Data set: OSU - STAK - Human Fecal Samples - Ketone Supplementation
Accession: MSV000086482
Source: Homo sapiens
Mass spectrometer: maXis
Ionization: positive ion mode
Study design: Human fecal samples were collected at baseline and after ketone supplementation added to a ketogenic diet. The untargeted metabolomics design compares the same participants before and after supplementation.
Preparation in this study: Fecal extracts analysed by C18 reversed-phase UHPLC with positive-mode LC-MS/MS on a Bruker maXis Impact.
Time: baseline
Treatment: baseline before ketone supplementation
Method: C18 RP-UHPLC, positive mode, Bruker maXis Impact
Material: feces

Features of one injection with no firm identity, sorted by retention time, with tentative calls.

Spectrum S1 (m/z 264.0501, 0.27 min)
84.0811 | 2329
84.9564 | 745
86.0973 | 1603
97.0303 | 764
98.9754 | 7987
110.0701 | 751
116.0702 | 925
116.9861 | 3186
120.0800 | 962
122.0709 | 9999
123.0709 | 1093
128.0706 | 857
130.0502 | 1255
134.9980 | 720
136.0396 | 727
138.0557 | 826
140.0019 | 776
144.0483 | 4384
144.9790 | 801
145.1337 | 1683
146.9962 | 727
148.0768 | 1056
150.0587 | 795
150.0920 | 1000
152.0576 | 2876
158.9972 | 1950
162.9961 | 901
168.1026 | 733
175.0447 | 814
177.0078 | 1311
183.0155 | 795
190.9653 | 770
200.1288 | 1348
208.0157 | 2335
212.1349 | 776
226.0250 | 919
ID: Tentative composition C8H11KN5O3+. This ion alone may not settle the call. Much of the strong signal is not assigned to this ion.

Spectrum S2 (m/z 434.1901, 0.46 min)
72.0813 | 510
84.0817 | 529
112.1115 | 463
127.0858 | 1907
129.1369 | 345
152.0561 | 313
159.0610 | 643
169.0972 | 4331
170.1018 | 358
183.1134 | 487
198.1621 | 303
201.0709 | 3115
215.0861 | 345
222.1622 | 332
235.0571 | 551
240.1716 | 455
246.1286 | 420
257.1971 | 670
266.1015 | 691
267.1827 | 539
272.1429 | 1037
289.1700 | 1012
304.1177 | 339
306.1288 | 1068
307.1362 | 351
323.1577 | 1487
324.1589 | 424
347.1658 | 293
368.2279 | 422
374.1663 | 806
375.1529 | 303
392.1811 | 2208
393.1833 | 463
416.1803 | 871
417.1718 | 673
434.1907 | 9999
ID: C17H32N5O4S2+; most likely C17H31N5O4S2 as [M+H]+. No structure assigned. Likely class: Carboxylic acids and derivatives. (p = 0.84).
Annotated peaks: 72.0813 C4H10N+; 84.0817 C5H10N+; 112.1115 C7H14N+; 127.0858 C6H11N2O+; 169.0972 C8H13N2O2+; 183.1134 C9H15N2O2+; 222.1622 C9H24N3OS+; 257.1971 C12H25N4O2+ (C5H7NO2S2 lost); 266.1015 C14H20NS2+ (C3H12N4O4 lost); 272.1429 C12H22N3O2S+ (C5H10N2O2S lost); 306.1288 C12H24N3O2S2+ (C5H8N2O2 lost); 368.2279 C17H30N5O4+ (H2S2 lost); 374.1663 C15H28N5O2S2+ (C2H4O2 lost); 375.1529 C15H27N4O3S2+ (C2H5NO lost); 416.1803 C17H30N5O3S2+ (H2O lost); 434.1907 C17H32N5O4S2+ (precursor)

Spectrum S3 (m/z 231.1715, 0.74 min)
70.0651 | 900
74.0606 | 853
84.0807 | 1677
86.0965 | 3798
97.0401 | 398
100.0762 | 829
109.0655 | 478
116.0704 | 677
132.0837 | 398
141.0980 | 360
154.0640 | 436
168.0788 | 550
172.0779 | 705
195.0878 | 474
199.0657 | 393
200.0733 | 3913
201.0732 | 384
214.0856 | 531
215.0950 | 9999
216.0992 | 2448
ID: Composition C11H23N2O3+; not identified further. A better scan would help confirm this. Much of the strong signal is not assigned to this ion.

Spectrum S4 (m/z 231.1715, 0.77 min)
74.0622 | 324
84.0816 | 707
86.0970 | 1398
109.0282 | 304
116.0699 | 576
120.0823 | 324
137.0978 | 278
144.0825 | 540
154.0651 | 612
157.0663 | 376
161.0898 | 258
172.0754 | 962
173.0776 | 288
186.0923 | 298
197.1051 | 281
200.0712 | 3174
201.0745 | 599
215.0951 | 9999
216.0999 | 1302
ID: Composition C11H23N2O3+; not identified further. A better scan would help confirm this. Much of the strong signal is not assigned to this ion.

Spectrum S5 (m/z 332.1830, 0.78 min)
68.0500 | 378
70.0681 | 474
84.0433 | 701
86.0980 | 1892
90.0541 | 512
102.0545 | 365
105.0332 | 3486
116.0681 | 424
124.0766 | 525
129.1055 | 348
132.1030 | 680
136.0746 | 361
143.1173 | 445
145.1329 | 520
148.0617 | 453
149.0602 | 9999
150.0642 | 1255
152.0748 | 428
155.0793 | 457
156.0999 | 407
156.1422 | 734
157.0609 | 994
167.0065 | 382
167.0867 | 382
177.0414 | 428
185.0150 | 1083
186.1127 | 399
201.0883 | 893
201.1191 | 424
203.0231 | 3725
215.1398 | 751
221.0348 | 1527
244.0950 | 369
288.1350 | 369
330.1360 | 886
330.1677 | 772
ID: Small ions: 124.0766 C7H10NO+, 90.0541 C3H8NO2+.

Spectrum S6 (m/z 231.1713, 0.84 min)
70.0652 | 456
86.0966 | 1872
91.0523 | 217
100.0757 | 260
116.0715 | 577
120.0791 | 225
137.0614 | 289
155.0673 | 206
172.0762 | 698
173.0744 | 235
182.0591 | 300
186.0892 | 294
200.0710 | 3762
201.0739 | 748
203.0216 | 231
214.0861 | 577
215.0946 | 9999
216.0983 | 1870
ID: Composition C11H23N2O3+; not identified further. A better scan would help confirm this. Much of the strong signal is not assigned to this ion.

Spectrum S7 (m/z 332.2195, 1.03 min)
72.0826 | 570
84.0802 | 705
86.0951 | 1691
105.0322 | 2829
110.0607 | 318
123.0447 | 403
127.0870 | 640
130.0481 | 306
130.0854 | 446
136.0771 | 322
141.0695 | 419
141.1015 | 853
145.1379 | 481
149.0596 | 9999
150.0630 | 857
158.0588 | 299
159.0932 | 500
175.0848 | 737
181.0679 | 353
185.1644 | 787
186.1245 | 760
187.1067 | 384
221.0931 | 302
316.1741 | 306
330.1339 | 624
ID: Tentative composition C15H30N3O5+. (p = 0.54).
Annotated peaks: 84.0802 C5H10N+; 86.0951 C5H12N+; 123.0447 C7H7O2+; 127.0870 C6H11N2O+; 130.0854 C6H12NO2+; 141.0695 C11H9+ (C4H21N3O5 lost); 141.1015 C7H13N2O+ (C8H17NO4 lost); 149.0596 C9H9O2+ (C6H21N3O3 lost); 185.1644 C10H21N2O+ (C5H9NO4 lost)

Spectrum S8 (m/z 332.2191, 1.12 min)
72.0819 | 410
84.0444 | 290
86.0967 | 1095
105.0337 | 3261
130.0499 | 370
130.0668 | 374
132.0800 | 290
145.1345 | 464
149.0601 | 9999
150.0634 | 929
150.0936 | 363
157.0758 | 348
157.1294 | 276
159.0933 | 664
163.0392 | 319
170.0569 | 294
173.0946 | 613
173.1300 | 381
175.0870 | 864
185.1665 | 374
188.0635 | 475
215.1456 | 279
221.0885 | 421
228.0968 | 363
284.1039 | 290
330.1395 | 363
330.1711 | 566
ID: Tentative composition C15H30N3O5+. This ion alone may not settle the call. (p = 0.71).
Annotated peaks: 86.0967 C5H12N+; 105.0337 C7H5O+; 149.0601 C9H9O2+ (C6H21N3O3 lost); 175.0870 C10H11N2O+ (C5H19NO4 lost)

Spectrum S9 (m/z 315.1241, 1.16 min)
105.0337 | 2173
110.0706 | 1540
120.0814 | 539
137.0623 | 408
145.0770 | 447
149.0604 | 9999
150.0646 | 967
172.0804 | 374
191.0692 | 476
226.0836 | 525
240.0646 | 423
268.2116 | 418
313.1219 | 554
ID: [M+H]+ of C18H18O5; best candidate, uncertain: Diethylene glycol dibenzoate, O=C(OCCOCCOC(=O)c1ccccc1)c1ccccc1. A better scan would help confirm this. (p = 0.55).
Chance of each structure for C18H18O5 [M+H]+: 55% Diethylene glycol dibenzoate, O=C(OCCOCCOC(=O)c1ccccc1)c1ccccc1; 45% something else
Annotated peaks: 105.0337 C7H5O+; 149.0604 C9H9O2+ (C9H10O3 lost); 191.0692 C11H11O3+ (C7H8O2 lost)

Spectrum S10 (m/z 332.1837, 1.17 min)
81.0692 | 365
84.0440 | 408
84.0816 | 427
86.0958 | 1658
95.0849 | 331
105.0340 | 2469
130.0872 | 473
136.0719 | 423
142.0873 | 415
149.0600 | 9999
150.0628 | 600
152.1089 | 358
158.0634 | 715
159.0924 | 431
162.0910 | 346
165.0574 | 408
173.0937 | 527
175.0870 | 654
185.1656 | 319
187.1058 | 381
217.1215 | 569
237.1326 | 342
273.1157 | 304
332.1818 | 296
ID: C14H26N3O6+; most likely C14H25N3O6 as [M+H]+. No structure assigned. A better scan would help confirm this. (p = 0.82).
Annotated peaks: 84.0440 C4H6NO+; 84.0816 C5H10N+; 86.0958 C5H12N+; 105.0340 C7H5O+; 136.0719 C3H10N3O3+ (C11H16O3 lost); 149.0600 C9H9O2+ (C5H17N3O4 lost); 159.0924 C10H11N2+ (C4H15NO6 lost); 175.0870 C10H11N2O+ (C4H15NO5 lost); 332.1818 C14H26N3O6+ (precursor)

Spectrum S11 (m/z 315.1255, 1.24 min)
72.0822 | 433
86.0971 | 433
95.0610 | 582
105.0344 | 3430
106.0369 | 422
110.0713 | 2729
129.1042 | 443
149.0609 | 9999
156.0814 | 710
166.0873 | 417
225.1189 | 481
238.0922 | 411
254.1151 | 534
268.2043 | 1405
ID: Tentative composition C18H19O5+.

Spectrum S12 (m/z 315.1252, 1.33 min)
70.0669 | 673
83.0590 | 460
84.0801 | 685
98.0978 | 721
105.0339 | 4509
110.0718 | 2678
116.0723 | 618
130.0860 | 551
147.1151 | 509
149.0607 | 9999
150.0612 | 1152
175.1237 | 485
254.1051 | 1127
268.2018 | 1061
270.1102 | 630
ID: Tentative composition C18H19O5+. A better scan would help confirm this.

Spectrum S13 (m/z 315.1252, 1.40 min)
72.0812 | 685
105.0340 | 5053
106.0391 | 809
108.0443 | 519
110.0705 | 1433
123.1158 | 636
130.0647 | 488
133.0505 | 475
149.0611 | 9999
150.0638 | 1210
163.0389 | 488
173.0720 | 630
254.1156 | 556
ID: Tentative composition C18H19O5+. A better scan would help confirm this.

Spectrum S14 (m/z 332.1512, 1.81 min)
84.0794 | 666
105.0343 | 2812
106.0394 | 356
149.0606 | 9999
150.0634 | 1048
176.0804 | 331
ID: Tentative composition C18H22NO5+. This ion alone may not settle the call.

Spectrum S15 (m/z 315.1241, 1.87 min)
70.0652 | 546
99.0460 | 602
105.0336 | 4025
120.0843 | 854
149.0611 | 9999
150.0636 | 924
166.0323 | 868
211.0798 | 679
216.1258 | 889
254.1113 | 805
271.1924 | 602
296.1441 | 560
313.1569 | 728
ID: Tentative composition C18H19O5+. A better scan would help confirm this.

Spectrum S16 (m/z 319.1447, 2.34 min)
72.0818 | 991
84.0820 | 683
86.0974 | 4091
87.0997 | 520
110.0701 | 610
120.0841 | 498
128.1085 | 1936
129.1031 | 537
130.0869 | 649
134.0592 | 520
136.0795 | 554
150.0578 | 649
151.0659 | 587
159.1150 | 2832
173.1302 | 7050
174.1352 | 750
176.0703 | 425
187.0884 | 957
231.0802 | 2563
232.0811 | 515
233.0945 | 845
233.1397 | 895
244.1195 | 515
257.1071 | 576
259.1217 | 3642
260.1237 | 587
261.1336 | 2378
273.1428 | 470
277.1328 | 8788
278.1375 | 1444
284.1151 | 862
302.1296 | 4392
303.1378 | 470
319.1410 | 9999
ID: Neutral losses: C2H2O to 277.1328, C2H4O2 to 259.1217. Small ions: 130.0869 C6H12NO2+, 86.0974 C5H12N+, 72.0818 C4H10N+.
